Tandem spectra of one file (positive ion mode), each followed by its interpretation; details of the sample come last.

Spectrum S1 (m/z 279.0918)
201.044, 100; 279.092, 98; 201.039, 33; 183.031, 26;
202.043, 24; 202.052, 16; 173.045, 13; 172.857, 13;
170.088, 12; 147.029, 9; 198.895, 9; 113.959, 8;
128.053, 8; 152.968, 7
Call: [M+H]+ of C18H15OP; best candidate, uncertain: Triphenylphosphine oxide, O=P(c1ccccc1)(c1ccccc1)c1ccccc1. RT 889 s. Energy setting: 15.

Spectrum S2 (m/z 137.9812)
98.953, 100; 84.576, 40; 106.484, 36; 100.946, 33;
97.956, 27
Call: Reads as inorganic or metal-containing ion. RT 890 s. Energy setting: 15.

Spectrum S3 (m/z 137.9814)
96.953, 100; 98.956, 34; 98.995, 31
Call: Reads as inorganic or metal-containing ion. A better scan would help confirm this. RT 893 s. Energy setting: 15.

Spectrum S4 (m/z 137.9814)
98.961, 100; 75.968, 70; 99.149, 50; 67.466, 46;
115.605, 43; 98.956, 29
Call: Reads as inorganic or metal-containing ion. A better scan would help confirm this. RT 894 s. Energy setting: 15.

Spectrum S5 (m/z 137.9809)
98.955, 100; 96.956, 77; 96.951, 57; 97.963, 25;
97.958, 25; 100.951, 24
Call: Reads as inorganic or metal-containing ion. A better scan would help confirm this. RT 898 s. Energy setting: 15.

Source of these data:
MS platform: Waters SYNAPT G2-S
